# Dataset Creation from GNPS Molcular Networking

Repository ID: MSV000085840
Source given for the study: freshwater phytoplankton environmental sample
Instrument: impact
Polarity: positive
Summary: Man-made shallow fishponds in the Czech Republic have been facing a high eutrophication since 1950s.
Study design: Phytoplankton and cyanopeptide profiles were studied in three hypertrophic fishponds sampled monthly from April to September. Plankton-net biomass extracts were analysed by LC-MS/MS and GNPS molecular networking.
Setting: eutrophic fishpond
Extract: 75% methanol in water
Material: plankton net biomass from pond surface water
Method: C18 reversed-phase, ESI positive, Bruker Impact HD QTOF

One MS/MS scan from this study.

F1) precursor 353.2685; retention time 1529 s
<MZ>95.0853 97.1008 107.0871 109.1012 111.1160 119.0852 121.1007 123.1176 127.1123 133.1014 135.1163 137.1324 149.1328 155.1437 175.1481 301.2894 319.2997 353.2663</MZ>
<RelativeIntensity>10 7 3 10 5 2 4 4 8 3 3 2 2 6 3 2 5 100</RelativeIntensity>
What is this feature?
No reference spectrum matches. Tentative formulas, best first: C19H38NaO4+ 0.10. Fragments with one fitting formula: 155.1437 C10H19O+, 127.1123 C8H15O+, 123.1176 C9H15+, 121.1007 C9H13+, 111.1160 C8H15+, 109.1012 C8H13+, 97.1008 C7H13+, 95.0853 C7H11+.
